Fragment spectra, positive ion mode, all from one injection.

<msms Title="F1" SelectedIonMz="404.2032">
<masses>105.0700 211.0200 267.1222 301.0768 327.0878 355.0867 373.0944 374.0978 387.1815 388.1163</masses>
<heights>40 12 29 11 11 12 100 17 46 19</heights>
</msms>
Ion formula probably C22H30NO6+. This scan alone may not settle the call. It comes off at 4.9 min.

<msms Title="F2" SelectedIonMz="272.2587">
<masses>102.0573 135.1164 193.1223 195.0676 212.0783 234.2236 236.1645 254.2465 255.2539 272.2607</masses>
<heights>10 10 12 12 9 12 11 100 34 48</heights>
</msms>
Likely formula C16H33NO2 ([M+H]+, ion C16H34NO2+). This scan alone may not settle the call. (p = 0.80). It comes off at 5.0 min.
Structure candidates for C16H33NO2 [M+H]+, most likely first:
3-dehydrohexadecasphinganine, CCCCCCCCCCCCCC(=O)C(N)CO (10%)
something else (90%)
Peak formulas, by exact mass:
272.2607 C16H34NO2+ (precursor)
254.2465 C16H32NO+ (H2O lost)
135.1164 C10H15+ (C6H19NO2 lost)

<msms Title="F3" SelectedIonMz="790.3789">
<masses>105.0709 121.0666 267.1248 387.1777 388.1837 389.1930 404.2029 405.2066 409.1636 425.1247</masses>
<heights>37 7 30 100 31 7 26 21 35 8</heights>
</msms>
Ion formula probably C44H56NO12+. Another ion of the same compound would help confirm this. (p = 0.67). It comes off at 4.8 min.
Peak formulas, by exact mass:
425.1247 C23H21O8+
409.1636 C24H25O6+
405.2066 C26H29O4+
404.2029 C29H26NO+
389.1930 C22H29O6+
387.1777 C22H27O6+
267.1248 C17H17NO2+•
105.0709 C8H9+

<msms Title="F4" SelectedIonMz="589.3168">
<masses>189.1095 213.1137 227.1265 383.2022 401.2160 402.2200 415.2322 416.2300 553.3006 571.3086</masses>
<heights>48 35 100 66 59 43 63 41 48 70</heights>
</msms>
Ion formula probably C29H49O12+. This scan alone may not settle the call. Some main peaks are unassigned, so the spectrum may be mixed. It comes off at 5.1 min.

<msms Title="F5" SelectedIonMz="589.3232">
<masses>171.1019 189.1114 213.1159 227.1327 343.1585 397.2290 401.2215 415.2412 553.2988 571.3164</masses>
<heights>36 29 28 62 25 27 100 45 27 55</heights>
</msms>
Composition C29H49O12+; not identified further. This scan alone may not settle the call. Some main peaks are unassigned, so the spectrum may be mixed. It comes off at 5.1 min.

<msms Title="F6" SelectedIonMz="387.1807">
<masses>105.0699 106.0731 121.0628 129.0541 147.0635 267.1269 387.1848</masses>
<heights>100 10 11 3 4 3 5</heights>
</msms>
Likely formula C22H26O6 ([M+H]+, ion C22H27O6+). This scan alone may not settle the call. (p = 0.77). It comes off at 4.8 min.
Structure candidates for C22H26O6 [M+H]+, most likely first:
Cc1ccc(C2OC3COC(c4ccc(C)cc4)OC3C(C(O)CO)O2)cc1 (42%)
Cc1ccccc1C1OC2COC(c3ccccc3C)OC2C(C(O)CO)O1 (6%)
Cc1ccc(C2OCC(C3OC(c4ccc(C)cc4)OC3C(O)CO)O2)cc1 (3%)
Cc1ccc(C2OCC(C(O)C(O)C3COC(c4ccc(C)cc4)O3)O2)cc1 (3%)
something else (46%)
Peak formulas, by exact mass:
105.0699 C8H9+

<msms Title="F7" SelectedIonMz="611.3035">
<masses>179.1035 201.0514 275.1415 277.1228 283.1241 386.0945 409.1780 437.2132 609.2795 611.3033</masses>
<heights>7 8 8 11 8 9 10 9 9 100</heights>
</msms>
Ion formula probably C29H48NaO12+. This scan alone may not settle the call. It comes off at 5.1 min.

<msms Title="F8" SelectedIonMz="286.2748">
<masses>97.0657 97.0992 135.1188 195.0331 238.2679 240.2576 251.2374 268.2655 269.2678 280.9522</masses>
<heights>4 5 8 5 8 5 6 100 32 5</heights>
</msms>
Composition C17H36NO2+; not identified further. This scan alone may not settle the call. It comes off at 5.2 min.

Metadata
Source: Homo sapiens
Mass spectrometer: maXis
Preparation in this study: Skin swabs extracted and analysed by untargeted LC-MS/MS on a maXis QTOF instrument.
Clinical group: psoriasis
Material: skin swab
Dataset: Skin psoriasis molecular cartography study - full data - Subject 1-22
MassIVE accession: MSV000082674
